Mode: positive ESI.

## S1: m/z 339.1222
{67.0541, 204} [C5H7+];{68.9970, 216} [C3HO2+];{95.0490, 212} [C6H7O+];{123.0439, 999} [C7H7O2+];{151.0388, 183} [C8H7O3+];{151.0753, 242} [C9H11O2+];{161.0596, 157} [C10H9O2+];{175.0390, 395} [C10H7O3+];{219.0805, 183} [C16H11O+];{265.0858, 161} [C17H13O3+ loss of C3H6O2]
Which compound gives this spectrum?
Ion C20H19O5+, likely [M+H]+ of C20H18O5; structure open. Eluted at 6.4 min.

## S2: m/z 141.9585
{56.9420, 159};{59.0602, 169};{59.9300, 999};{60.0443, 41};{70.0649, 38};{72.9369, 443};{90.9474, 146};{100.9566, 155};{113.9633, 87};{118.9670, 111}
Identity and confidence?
Likely inorganic or metal-containing ion. Eluted at 6.4 min.

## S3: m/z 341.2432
{103.0540, 121} [C8H7+];{105.0697, 114} [C8H9+];{123.0439, 999} [C7H7O2+];{131.0490, 140} [C9H7O+];{133.0647, 136} [C9H9O+];{147.0439, 184} [C9H7O2+];{149.0596, 145} [C9H9O2+];{154.1224, 526} [C9H16NO+];{161.0595, 633} [C10H9O2+];{169.0647, 161} [C12H9O+]
What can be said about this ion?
Ion C18H33N2O4+, likely [M+H]+ of C18H32N2O4; structure open. A better scan would help confirm this. Eluted at 6.4 min.

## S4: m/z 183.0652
{56.9421, 119};{72.9369, 423};{81.0333, 342} [C5H5O+];{90.9475, 174};{109.0282, 999} [C6H5O2+ loss of C3H6O2];{113.9636, 407};{127.0388, 173} [C6H7O3+ loss of C3H4O];{131.9742, 93};{139.0389, 117} [C7H7O3+ loss of C2H4O];{155.0338, 75} [C7H7O4+ loss of C2H4]
Which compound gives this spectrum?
Ion C9H11O4+, likely [M+H]+ of C9H10O4; structure open. Eluted at 6.4 min.

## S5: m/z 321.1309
{61.0283, 285} [C2H5O2+];{73.0644, 183} [C4H9O+];{161.0596, 105} [C10H9O2+];{175.0007, 171} [C7H4NaO4+];{175.0370, 92} [C8H8NaO3+];{203.0317, 679} [C9H8NaO4+];{204.0393, 288} [C9H9NaO4+•];{205.0475, 569} [C9H10NaO4+];{232.0713, 282};{233.0790, 999}
Which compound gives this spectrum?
Tentative composition C15H22NaO6+. Eluted at 6.4 min.

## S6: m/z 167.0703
{56.9647, 240};{65.0384, 421} [C5H5+];{67.0540, 240} [C5H7+];{69.0333, 280} [C4H5O+ loss of C5H6O2];{83.0490, 459} [C5H7O+ loss of C4H4O2];{84.9595, 999};{95.0490, 379} [C6H7O+ loss of C3H4O2];{111.0439, 528} [C6H7O2+ loss of C3H4O];{123.0439, 308} [C7H7O2+ loss of C2H4O];{139.0390, 762} [C7H7O3+ loss of C2H4]
What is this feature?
Ion C9H11O3+, likely [M+H]+ of C9H10O3; structure open. Eluted at 6.4 min.

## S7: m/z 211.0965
{73.0644, 28};{81.0331, 134} [C5H5O+];{81.0694, 29};{91.0539, 28};{109.0281, 999} [C6H5O2+];{111.0438, 38};{127.0387, 259} [C6H7O3+ loss of C5H8O];{137.0597, 44} [C8H9O2+ loss of C3H6O2];{139.0388, 422} [C7H7O3+ loss of C4H8O];{155.0337, 363} [C7H7O4+ loss of C4H8]
Best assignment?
Ion C11H15O4+, likely [M+H]+ of C11H14O4; structure open. Eluted at 6.4 min.

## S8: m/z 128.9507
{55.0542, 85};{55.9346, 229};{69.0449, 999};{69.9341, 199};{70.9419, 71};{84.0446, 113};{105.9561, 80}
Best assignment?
Tentative composition C2H3Cl2O2+. The call may need more than this one scan. Much of the strong signal is not assigned to this ion. Eluted at 6.5 min.

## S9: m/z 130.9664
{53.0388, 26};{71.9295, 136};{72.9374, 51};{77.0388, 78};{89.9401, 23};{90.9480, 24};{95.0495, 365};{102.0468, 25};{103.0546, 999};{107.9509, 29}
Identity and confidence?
Likely inorganic or metal-containing ion. A better scan would help confirm this. Eluted at 6.5 min.

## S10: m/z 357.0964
{123.0440, 999} [C7H7O2+];{137.0596, 193} [C8H9O2+];{147.0440, 279} [C9H7O2+];{149.0591, 261} [C9H9O2+];{153.0183, 348} [C7H5O4+];{163.0391, 335} [C9H7O3+];{191.0704, 333} [C11H11O3+];{205.0493, 261} [C11H9O4+];{215.0341, 200} [C12H7O4+];{285.0405, 228}
Best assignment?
Tentative composition C19H17O7+. Eluted at 6.5 min.
Candidates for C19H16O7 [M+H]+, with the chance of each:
- Oc1cc(O)c2c(c1)OC(c1ccc(O)c(O)c1)C(O)C2c1ccco1: 13%
- not listed: 87%

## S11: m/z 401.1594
{123.0439, 272} [C7H7O2+];{137.0232, 846} [C7H5O3+];{151.0389, 372} [C8H7O3+];{199.0751, 369} [C13H11O2+];{235.0755, 348} [C16H11O2+];{239.0703, 186} [C15H11O3+];{263.0703, 557};{279.0654, 999};{281.0809, 341} [C17H13O4+];{309.0753, 294}
What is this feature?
Tentative composition C22H25O7+. Eluted at 6.5 min.

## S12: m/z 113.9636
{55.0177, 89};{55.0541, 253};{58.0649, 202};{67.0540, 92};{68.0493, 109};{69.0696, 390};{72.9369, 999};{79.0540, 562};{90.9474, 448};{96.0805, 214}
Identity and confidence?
Reads as iron adduct ion (FeC2H4NO+). A better scan would help confirm this. Eluted at 6.5 min.

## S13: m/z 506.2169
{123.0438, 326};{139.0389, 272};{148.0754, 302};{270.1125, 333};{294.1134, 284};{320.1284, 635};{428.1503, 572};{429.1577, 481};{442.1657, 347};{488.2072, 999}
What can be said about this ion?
Ranked ion formulas (unconfirmed): C24H37NNaO7S+ (100% of fragment height). Fragments with one fitting formula: 139.0389 C7H7O3+, 123.0438 C7H7O2+. Eluted at 6.5 min.

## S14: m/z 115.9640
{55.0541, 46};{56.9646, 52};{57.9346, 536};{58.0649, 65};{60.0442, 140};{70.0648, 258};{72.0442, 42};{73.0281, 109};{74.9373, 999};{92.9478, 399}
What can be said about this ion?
Reads as nickel adduct ion (NiC2H4NO+). Eluted at 6.6 min.

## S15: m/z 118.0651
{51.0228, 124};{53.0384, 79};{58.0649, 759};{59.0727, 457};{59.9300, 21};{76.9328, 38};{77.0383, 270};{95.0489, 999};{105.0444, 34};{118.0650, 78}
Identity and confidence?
The ion is C8H8N+. Much of the strong signal is not assigned to this ion. Eluted at 6.7 min.

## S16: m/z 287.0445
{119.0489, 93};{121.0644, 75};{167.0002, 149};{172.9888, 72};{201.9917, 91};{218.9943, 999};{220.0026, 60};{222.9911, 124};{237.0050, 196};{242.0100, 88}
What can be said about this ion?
Reads as iron adduct ion (FeC10H17NO5+). Eluted at 6.7 min.

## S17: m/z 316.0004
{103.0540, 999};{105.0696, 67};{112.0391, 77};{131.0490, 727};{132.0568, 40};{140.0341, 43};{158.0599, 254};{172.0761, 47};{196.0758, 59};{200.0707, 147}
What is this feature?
Ranked ion formulas (unconfirmed): C12H15BrNO2S+ (62% of fragment height). Fragments with one fitting formula: 112.0391 C5H6NO2+, 105.0696 C8H9+, 103.0540 C8H7+. Eluted at 6.7 min.

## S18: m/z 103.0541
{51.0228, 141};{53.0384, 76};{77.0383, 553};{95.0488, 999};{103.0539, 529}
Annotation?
The ion is C8H7+. Eluted at 6.7 min.

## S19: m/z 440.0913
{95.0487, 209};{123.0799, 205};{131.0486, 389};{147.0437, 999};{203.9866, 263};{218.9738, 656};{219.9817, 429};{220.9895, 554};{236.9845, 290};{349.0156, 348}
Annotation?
Reads as calcium adduct ion (CaC17H24N2O7S+). Eluted at 6.7 min.

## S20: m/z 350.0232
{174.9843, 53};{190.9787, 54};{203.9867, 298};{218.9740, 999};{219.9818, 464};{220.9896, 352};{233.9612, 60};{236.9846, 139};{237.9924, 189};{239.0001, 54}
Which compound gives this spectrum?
Likely inorganic or metal-containing ion. Eluted at 6.7 min.

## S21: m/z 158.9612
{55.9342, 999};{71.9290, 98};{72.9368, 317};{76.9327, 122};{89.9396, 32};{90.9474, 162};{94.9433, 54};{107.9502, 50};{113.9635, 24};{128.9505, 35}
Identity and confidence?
Likely inorganic or metal-containing ion. Eluted at 6.7 min.

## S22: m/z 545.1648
{107.0486, 461} [C7H7O+];{117.0328, 135} [C8H5O+];{119.0488, 174} [C8H7O+];{121.0646, 121} [C8H9O+];{135.0437, 664} [C8H7O2+];{145.0281, 384} [C9H5O2+];{163.0386, 743} [C9H7O3+];{163.0749, 582} [C10H11O2+];{251.0697, 120} [C16H11O3+];{353.1014, 999} [C20H17O6+]
What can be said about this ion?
Ion C27H29O12+, likely [M+H]+ of C27H28O12; structure open. Likely class: Organooxygen compounds. Eluted at 6.9 min.

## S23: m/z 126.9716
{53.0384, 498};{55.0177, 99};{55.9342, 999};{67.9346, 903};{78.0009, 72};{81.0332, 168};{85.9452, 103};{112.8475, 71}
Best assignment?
Reads as iron adduct ion (FeC3H5NO+). Eluted at 6.9 min.

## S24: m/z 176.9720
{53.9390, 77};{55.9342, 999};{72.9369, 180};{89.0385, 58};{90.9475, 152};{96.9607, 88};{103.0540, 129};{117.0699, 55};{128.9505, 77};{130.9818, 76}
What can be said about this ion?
Likely inorganic or metal-containing ion. Eluted at 6.9 min.

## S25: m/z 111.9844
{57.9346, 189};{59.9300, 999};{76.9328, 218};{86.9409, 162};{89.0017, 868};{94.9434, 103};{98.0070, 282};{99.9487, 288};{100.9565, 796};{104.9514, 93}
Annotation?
Likely inorganic or metal-containing ion. Eluted at 6.9 min.

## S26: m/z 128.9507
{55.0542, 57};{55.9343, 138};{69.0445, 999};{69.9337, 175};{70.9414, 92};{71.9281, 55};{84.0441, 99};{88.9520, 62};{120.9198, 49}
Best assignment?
Tentative composition C2H3Cl2O2+. The call may need more than this one scan. Much of the strong signal is not assigned to this ion. Eluted at 6.9 min.

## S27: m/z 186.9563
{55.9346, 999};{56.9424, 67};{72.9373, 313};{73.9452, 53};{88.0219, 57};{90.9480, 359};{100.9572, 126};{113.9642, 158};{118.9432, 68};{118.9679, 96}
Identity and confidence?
Likely inorganic or metal-containing ion. Eluted at 6.9 min.

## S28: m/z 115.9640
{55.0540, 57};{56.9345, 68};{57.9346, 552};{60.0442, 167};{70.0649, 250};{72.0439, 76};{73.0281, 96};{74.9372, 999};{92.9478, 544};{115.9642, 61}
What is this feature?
Reads as nickel adduct ion (NiC2H4NO+). Eluted at 6.9 min.

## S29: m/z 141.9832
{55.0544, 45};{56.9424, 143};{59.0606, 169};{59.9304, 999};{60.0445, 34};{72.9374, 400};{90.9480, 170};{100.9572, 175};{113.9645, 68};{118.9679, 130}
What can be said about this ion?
Likely inorganic or metal-containing ion. Eluted at 7.0 min.

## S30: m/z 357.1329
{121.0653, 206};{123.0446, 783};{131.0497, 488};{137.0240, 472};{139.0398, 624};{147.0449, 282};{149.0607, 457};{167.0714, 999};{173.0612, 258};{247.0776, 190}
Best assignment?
The ion is C20H21O6+. A better scan would help confirm this. Eluted at 7.0 min.

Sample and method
Source: Piper
Acquired on: Orbitrap ID-X
Preparation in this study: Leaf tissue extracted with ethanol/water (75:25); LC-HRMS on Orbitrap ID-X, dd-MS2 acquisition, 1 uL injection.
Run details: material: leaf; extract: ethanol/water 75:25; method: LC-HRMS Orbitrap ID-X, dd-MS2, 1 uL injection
Study: Piper Plants LC-HRMS Screening
MassIVE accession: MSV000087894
